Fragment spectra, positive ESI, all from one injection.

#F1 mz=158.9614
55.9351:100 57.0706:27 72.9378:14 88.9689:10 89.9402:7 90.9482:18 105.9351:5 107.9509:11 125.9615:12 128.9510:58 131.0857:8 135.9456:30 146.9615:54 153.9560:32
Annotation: Reads as inorganic or metal-containing ion. Estimated probability 0.80. It comes off at 2.5 min.

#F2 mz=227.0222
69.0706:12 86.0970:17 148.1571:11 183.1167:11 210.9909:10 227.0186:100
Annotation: Reads as inorganic or metal-containing ion. A better scan would help confirm this. Estimated probability 0.78. It comes off at 2.5 min.

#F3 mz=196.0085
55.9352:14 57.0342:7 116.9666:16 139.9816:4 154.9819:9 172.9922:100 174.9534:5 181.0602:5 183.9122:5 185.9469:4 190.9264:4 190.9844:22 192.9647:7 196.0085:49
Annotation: Reads as inorganic or metal-containing ion. Estimated probability 0.80. It comes off at 2.6 min.

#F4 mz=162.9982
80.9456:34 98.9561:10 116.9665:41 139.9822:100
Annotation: Reads as inorganic or metal-containing ion. Estimated probability 0.80. It comes off at 2.0 min.

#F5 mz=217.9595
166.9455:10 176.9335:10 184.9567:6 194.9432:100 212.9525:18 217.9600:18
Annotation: Reads as inorganic or metal-containing ion. Estimated probability 0.80. It comes off at 3.1 min.

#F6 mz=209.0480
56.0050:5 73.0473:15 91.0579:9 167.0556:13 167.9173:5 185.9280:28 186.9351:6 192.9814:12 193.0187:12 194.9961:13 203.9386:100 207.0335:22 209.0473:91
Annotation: Reads as inorganic or metal-containing ion. Estimated probability 0.80. It comes off at 2.8 min.

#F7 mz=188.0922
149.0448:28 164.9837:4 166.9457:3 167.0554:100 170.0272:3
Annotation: Reads as siloxane background ion. Estimated probability 0.95. It comes off at 1.7 min.

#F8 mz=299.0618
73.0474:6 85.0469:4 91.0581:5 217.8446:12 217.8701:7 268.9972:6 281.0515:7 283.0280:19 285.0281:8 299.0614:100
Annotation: Reads as metal adduct ion. Estimated probability 0.52. It comes off at 2.3 min.

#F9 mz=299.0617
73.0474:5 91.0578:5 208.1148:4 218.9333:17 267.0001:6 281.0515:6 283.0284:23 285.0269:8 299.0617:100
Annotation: Reads as metal adduct ion. Estimated probability 0.52. It comes off at 2.7 min.

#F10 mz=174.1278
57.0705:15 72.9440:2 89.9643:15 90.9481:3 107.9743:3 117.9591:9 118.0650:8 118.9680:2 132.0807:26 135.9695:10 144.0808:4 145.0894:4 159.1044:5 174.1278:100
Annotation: Tentatively 2,2,4-Trimethyl-1,2-dihydroquinoline, CC1=CC(C)(C)Nc2ccccc21 (C12H15N, [M+H]+). Estimated probability 0.65. It comes off at 2.7 min.
Annotated peaks: 174.1278 precursor | 159.1044 C11H13N+• | 145.0894 C10H11N+• | 144.0808 C10H10N+ (C2H6 lost) | 132.0807 C9H10N+ (C3H6 lost) | 118.0650 C8H8N+ (C4H8 lost) | 57.0705 C4H9+
Ranked candidates for C12H15N [M+H]+: 2,2,4-Trimethyl-1,2-dihydroquinoline, CC1=CC(C)(C)Nc2ccccc21 65% | 3-tert-butyl-1H-indole, CC(C)(C)c1c[nH]c2ccccc12 6% | 2-tert-butyl-3H-indole, CC(C)(C)C1=Nc2ccccc2C1 4% | something else 25%

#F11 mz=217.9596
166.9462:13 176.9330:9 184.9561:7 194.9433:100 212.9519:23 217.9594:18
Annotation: Reads as inorganic or metal-containing ion. Estimated probability 0.80. It comes off at 2.6 min.

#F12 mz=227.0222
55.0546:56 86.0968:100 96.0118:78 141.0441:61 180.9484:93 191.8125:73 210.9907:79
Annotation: Reads as inorganic or metal-containing ion. A better scan would help confirm this. Estimated probability 0.78. It comes off at 2.1 min.

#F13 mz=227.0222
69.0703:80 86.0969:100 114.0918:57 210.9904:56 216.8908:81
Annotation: Reads as inorganic or metal-containing ion. A better scan would help confirm this. Estimated probability 0.78. It comes off at 2.9 min.

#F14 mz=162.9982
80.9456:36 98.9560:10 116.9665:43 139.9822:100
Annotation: Reads as inorganic or metal-containing ion. Estimated probability 0.80. It comes off at 2.8 min.

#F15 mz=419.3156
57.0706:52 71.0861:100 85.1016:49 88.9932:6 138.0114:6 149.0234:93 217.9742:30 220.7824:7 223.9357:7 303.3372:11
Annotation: Fragments with one fitting formula: 149.0234 C8H5O3+, 85.1016 C6H13+, 71.0861 C5H11+. Possible markers: 149.0234 (phthalate). It comes off at 1.8 min.

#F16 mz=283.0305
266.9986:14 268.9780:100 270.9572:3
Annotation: Reads as inorganic or metal-containing ion. Estimated probability 0.80. It comes off at 2.9 min.

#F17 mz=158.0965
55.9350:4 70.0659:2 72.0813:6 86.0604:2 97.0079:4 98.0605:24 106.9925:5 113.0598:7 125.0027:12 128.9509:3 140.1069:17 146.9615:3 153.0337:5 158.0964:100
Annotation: No annotation. It comes off at 2.1 min.

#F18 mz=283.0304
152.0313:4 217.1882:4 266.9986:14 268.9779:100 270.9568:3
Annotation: Reads as inorganic or metal-containing ion. Estimated probability 0.80. It comes off at 2.5 min.

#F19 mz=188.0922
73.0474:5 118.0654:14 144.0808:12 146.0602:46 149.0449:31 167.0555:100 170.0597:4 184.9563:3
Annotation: Reads as siloxane background ion. Estimated probability 0.95. It comes off at 2.3 min.

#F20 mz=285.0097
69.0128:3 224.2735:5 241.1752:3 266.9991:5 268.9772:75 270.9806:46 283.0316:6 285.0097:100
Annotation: Reads as inorganic or metal-containing ion. Estimated probability 0.80. It comes off at 1.8 min.

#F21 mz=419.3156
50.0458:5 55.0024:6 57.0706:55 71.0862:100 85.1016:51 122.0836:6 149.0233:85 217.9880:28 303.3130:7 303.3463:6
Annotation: Fragments with one fitting formula: 85.1016 C6H13+, 71.0862 C5H11+. It comes off at 2.1 min.

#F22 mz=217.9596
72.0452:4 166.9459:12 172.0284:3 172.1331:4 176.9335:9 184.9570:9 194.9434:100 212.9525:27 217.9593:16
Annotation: Reads as inorganic or metal-containing ion. Estimated probability 0.80. It comes off at 1.7 min.

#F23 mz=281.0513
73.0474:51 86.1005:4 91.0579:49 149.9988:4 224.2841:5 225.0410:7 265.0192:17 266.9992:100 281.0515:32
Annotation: Reads as siloxane background ion. Estimated probability 0.95. It comes off at 3.2 min.

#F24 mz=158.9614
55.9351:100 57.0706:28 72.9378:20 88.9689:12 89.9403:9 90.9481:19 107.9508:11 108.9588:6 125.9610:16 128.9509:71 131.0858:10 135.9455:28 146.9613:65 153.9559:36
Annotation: Reads as inorganic or metal-containing ion. Estimated probability 0.80. It comes off at 2.1 min.

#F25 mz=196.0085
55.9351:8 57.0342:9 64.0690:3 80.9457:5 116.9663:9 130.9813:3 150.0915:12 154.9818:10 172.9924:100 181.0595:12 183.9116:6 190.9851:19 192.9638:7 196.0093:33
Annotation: Reads as inorganic or metal-containing ion. Estimated probability 0.80. It comes off at 1.9 min.

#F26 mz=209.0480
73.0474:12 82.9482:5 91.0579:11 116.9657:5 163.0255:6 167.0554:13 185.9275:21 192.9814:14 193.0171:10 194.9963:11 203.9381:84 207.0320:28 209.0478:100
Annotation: Reads as inorganic or metal-containing ion. A better scan would help confirm this. Estimated probability 0.78. It comes off at 2.2 min.

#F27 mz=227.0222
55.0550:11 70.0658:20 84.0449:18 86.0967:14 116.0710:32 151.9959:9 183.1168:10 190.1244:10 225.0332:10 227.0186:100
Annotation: Reads as inorganic or metal-containing ion. A better scan would help confirm this. Estimated probability 0.78. It comes off at 1.6 min.

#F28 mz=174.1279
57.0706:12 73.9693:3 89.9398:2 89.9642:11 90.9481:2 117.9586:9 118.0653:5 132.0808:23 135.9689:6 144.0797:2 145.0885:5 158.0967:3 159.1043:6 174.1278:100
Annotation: Tentatively 2,2,4-Trimethyl-1,2-dihydroquinoline, CC1=CC(C)(C)Nc2ccccc21 (C12H15N, [M+H]+). Estimated probability 0.64. It comes off at 1.9 min.
Annotated peaks: 174.1278 precursor | 159.1043 C11H13N+• | 158.0967 C11H12N+ (CH4 lost) | 145.0885 C10H11N+• | 132.0808 C9H10N+ (C3H6 lost) | 118.0653 C8H8N+ (C4H8 lost) | 57.0706 C4H9+
Ranked candidates for C12H15N [M+H]+: 2,2,4-Trimethyl-1,2-dihydroquinoline, CC1=CC(C)(C)Nc2ccccc21 64% | 3-tert-butyl-1H-indole, CC(C)(C)c1c[nH]c2ccccc12 6% | 2-tert-butyl-3H-indole, CC(C)(C)C1=Nc2ccccc2C1 4% | something else 26%

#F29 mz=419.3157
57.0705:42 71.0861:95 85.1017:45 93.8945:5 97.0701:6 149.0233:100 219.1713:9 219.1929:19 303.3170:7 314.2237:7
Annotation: Fragments with one fitting formula: 85.1017 C6H13+, 71.0861 C5H11+, 57.0705 C4H9+. It comes off at 3.2 min.

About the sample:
Species: Nostoc sp. PCC 7120
Mass spectrometer: Q Exactive HF
Preparation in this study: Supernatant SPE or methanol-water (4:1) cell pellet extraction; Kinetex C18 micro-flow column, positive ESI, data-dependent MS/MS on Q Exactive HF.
Extract: methanol-water (4:1)
Method: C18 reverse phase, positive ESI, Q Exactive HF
Material: cell pellet
Title: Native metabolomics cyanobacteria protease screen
